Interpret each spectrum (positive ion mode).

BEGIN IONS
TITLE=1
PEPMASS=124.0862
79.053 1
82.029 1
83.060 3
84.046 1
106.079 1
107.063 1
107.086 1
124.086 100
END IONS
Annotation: Tentative composition C6H10N3+. RT 566 s.

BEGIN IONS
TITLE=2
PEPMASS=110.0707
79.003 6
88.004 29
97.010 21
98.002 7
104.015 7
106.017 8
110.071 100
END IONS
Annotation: Likely formula C5H7N3 ([M+H]+, ion C5H8N3+). RT 567 s.

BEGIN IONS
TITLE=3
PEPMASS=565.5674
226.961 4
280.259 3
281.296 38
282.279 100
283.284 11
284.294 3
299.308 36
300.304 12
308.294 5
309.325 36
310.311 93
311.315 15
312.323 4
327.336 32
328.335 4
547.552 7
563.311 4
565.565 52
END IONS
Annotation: [M+H]+ of C36H72N2O2; probably N-[2-(hexadecanoylamino)ethyl]octadecanamide, CCCCCCCCCCCCCCCCCC(=O)NCCNC(=O)CCCCCCCCCCCCCCC or a near isomer. Confidence 0.72. RT 570 s.
Peak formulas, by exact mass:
- 565.565 precursor
- 547.552 C36H71N2O+ loss of H2O
- 327.336 C20H43N2O+
- 312.323 C20H42NO+
- 310.311 C20H40NO+
- 309.325 C20H41N2+
- 308.294 C20H38NO+
- 282.279 C18H36NO+
- 281.296 C18H37N2+
Candidates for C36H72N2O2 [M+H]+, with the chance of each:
- N-[2-(hexadecanoylamino)ethyl]octadecanamide, CCCCCCCCCCCCCCCCCC(=O)NCCNC(=O)CCCCCCCCCCCCCCC: 72%
- something else: 28%

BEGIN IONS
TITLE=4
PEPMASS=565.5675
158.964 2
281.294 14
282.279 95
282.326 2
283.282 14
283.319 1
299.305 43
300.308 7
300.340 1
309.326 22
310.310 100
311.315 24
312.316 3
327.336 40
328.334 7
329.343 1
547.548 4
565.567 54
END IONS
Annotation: [M+H]+ of C36H72N2O2; probably N-[2-(hexadecanoylamino)ethyl]octadecanamide, CCCCCCCCCCCCCCCCCC(=O)NCCNC(=O)CCCCCCCCCCCCCCC or a near isomer. Confidence 0.73. RT 572 s.
Peak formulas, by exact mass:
- 565.567 precursor
- 327.336 C20H43N2O+
- 310.310 C20H40NO+
- 309.326 C20H41N2+
- 299.305 C18H39N2O+
- 282.279 C18H36NO+
- 281.294 C18H37N2+
Candidates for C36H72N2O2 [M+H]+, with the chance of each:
- N-[2-(hexadecanoylamino)ethyl]octadecanamide, CCCCCCCCCCCCCCCCCC(=O)NCCNC(=O)CCCCCCCCCCCCCCC: 73%
- something else: 27%

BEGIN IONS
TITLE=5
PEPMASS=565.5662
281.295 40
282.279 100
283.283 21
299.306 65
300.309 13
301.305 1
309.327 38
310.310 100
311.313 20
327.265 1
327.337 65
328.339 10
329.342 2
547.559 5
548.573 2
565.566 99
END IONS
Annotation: [M+H]+ of C36H72N2O2; probably N-[2-(hexadecanoylamino)ethyl]octadecanamide, CCCCCCCCCCCCCCCCCC(=O)NCCNC(=O)CCCCCCCCCCCCCCC or a near isomer. Confidence 0.73. RT 573 s.
Peak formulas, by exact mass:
- 565.566 precursor
- 327.337 C20H43N2O+
- 310.310 C20H40NO+
- 309.327 C20H41N2+
- 299.306 C18H39N2O+
- 282.279 C18H36NO+
- 281.295 C18H37N2+
Candidates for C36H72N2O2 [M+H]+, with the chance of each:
- N-[2-(hexadecanoylamino)ethyl]octadecanamide, CCCCCCCCCCCCCCCCCC(=O)NCCNC(=O)CCCCCCCCCCCCCCC: 73%
- something else: 27%

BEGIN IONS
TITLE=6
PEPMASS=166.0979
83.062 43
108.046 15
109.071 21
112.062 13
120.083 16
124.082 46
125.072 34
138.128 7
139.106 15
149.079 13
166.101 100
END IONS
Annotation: Small ions: 125.072 C6H9N2O+. RT 573 s.

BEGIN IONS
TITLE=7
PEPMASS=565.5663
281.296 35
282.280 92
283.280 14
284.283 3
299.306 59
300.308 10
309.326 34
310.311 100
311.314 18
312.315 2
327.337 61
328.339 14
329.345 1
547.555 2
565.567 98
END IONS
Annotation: [M+H]+ of C36H72N2O2; probably N-[2-(hexadecanoylamino)ethyl]octadecanamide, CCCCCCCCCCCCCCCCCC(=O)NCCNC(=O)CCCCCCCCCCCCCCC or a near isomer. Class: Fatty Acyls. Confidence 0.73. RT 576 s.
Peak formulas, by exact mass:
- 565.567 precursor
- 327.337 C20H43N2O+
- 310.311 C20H40NO+
- 309.326 C20H41N2+
- 299.306 C18H39N2O+
- 282.280 C18H36NO+
- 281.296 C18H37N2+
Candidates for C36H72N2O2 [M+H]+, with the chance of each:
- N-[2-(hexadecanoylamino)ethyl]octadecanamide, CCCCCCCCCCCCCCCCCC(=O)NCCNC(=O)CCCCCCCCCCCCCCC: 73%
- something else: 27%

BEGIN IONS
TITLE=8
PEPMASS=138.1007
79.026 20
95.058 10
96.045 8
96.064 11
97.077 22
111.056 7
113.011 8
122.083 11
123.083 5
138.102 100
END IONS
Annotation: Not annotated. RT 583 s.

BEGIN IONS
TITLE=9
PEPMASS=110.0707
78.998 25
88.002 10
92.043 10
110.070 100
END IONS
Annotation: Tentative composition C5H8N3+. This scan alone may not settle the call. RT 586 s.

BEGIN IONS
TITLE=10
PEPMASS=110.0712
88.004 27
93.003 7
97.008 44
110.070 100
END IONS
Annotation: Tentative composition C5H8N3+. This scan alone may not settle the call. RT 586 s.

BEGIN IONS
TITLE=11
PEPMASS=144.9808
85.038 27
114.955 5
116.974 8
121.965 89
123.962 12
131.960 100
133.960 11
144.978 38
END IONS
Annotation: Likely inorganic or metal-containing ion. Confidence 0.80. RT 590 s.

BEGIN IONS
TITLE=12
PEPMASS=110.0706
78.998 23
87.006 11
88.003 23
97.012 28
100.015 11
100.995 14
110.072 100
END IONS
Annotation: Likely formula C5H7N3 ([M+H]+, ion C5H8N3+). RT 591 s.

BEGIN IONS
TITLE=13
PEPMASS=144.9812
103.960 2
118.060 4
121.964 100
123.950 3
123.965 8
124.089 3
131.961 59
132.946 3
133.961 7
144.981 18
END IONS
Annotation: Likely inorganic or metal-containing ion. Confidence 0.80. RT 591 s.

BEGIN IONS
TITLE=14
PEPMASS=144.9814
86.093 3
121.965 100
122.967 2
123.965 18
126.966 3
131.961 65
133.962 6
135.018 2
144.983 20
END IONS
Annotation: Likely inorganic or metal-containing ion. Confidence 0.80. RT 592 s.

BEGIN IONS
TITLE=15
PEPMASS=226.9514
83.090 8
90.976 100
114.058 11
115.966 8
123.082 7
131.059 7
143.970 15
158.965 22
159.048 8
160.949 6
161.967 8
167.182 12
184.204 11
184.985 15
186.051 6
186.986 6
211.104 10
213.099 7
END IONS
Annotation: Reads as salt cluster ion (C3H3O6Na4+). This scan alone may not settle the call. Confidence 0.95. RT 593 s.

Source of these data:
Species named by the depositors: Homo sapiens
Instrument: maXis
Material: culture supernatant
Strain: Streptococcus cristatus F0329
Extract: SPE, 100% methanol elution
Medium: reinforced clostridial medium
Method: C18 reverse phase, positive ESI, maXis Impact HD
Setting: aerobic
Dataset: HMP cultures full set
